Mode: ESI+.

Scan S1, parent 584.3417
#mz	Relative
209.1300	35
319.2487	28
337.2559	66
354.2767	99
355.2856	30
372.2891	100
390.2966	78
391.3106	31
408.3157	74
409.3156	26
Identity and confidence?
Ion formula probably C30H50NO10+. The call may need more than this one scan. Elutes at 4.0 min.

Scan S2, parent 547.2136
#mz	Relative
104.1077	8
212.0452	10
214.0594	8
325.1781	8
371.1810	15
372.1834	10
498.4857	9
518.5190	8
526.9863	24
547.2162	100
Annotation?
Ion formula probably C26H36NaO11+. A better scan would help confirm this. Elutes at 4.0 min.

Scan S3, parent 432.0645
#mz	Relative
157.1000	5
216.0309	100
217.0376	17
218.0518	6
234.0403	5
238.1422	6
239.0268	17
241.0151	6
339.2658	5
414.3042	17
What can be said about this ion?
No confident formula. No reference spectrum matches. Elutes at 4.1 min.

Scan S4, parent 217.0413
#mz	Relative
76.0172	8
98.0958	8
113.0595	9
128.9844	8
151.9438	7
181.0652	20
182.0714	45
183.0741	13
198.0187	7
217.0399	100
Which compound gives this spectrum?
Ion formula probably C13H10ClO+. Elutes at 4.1 min.

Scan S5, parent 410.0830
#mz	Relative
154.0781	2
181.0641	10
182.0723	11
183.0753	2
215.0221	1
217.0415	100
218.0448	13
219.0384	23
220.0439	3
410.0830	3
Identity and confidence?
Ion formula probably C19H21ClNO5S+. (p = 0.60). Elutes at 4.1 min.
Assigned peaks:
  181.0641: C13H9O+
  182.0723: C10H13ClN+
  217.0415: C13H10ClO+
  410.0830: C19H21ClNO5S+ (precursor)

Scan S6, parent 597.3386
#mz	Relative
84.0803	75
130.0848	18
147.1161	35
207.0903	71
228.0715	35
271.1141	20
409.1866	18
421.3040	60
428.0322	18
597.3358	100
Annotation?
Low-mass fragments fit 147.1161 C11H15+, 84.0803 C5H10N+. No confident formula. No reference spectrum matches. Elutes at 4.1 min.

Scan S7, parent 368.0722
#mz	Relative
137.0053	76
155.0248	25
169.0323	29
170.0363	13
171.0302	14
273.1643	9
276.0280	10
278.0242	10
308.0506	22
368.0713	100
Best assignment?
Precursor loses C2H4O2 to 308.0506. Candidate ion formulas, none certain: C15H15FN3O5S+, score 0.72. Top candidate: [M+H]+ of C15H14FN3O5S. Under C15H15FN3O5S+: fragment formulas: 278.0242 C8H9FN3O5S+, 155.0248 C6H4FN2O2+, 137.0053 C7H5OS+. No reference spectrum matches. Elutes at 4.1 min.

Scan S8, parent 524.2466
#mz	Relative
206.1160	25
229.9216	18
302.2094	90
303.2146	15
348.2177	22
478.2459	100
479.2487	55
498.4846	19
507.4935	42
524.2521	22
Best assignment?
Ion formula probably C24H39NNaO10+. Elutes at 4.2 min.

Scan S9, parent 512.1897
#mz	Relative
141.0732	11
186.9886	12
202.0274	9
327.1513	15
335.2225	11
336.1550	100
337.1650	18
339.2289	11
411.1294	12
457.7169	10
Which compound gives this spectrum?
Ion C25H31NNaO9+, likely [M+Na]+ of C25H31NO9; structure open. Another ion of the same compound would help confirm this. (p = 0.83). Elutes at 4.2 min.
Assigned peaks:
  336.1550: C19H23NNaO3+
  337.1650: C19H24NNaO3+•
  411.1294: C22H21NO7+•

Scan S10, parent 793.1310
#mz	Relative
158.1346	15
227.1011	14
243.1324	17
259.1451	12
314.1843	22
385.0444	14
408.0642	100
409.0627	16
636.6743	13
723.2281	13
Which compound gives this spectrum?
[2M+Na]+ of C16H14F3N3O3S, probably Cc1c(OCC(F)(F)F)ccnc1CS(=O)(=O)c1nc2ccccc2[nH]1. Likely class: Benzimidazoles. Another ion of the same compound would help confirm this. (p = 0.80). Elutes at 4.3 min.

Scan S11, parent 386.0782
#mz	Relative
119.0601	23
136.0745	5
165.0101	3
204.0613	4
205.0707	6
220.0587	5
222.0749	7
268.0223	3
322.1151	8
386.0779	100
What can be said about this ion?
[M+H]+ of C16H14F3N3O3S, probably Cc1c(OCC(F)(F)F)ccnc1CS(=O)(=O)c1nc2ccccc2[nH]1. Likely class: Benzimidazoles. (p = 0.83). Elutes at 4.3 min.
Assigned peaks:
  119.0601: C7H7N2+
  136.0745: C8H10NO+
  165.0101: C4H3F2N2O3+
  205.0707: C9H10F3NO+•
  322.1151: C16H15F3N3O+ (loss of O2S)
  386.0779: C16H15F3N3O3S+ (precursor)
Candidates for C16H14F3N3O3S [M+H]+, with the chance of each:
  Cc1c(OCC(F)(F)F)ccnc1CS(=O)(=O)c1nc2ccccc2[nH]1, p=0.83
  Cc1c(OCC(F)(F)F)cc[n+]([O-])c1CS(=O)c1nc2ccccc2[nH]1, p=0.06
  something else, p=0.11

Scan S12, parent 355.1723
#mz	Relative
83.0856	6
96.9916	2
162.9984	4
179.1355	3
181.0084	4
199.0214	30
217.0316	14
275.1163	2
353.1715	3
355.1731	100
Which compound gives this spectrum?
Ion C16H28NaO7+, likely [M+Na]+ of C16H28O7; structure open. (p = 0.82). Elutes at 4.4 min.
Assigned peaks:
  83.0856: C6H11+
  96.9916: C4HO3+
  199.0214: C6H8NaO6+
  217.0316: C6H10NaO7+
  355.1731: C16H28NaO7+ (precursor)
Candidates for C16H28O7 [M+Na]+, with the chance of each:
  CC1CCC(C(C)C)C(OC2OC(C(=O)O)C(O)C(O)C2O)C1, p=0.19
  something else, p=0.81

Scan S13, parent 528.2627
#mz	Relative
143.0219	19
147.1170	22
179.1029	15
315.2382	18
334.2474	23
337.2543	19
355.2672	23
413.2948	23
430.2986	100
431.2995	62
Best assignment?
Composition C26H42NO8S+; not identified further. A better scan would help confirm this. Elutes at 4.4 min.

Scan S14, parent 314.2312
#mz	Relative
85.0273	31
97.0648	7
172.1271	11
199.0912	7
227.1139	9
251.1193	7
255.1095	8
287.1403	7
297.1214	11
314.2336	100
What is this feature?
Composition C17H32NO4+; not identified further. A better scan would help confirm this. Elutes at 4.4 min.

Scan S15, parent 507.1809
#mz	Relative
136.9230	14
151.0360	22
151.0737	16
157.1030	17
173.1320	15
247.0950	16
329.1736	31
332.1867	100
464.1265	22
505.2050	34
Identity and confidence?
Low-mass fragments fit 173.1320 C13H17+. No confident formula. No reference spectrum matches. Elutes at 4.4 min.

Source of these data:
Source: Homo sapiens
Instrument: maXis 4G
Preparation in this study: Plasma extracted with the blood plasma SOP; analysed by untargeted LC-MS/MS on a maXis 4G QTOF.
This injection: clinical group: liver cirrhosis; material: blood plasma
Title: Nobel twin study blood plasma
Keywords: blood, serum, twins, NAFLD, Cirrhosis
Repository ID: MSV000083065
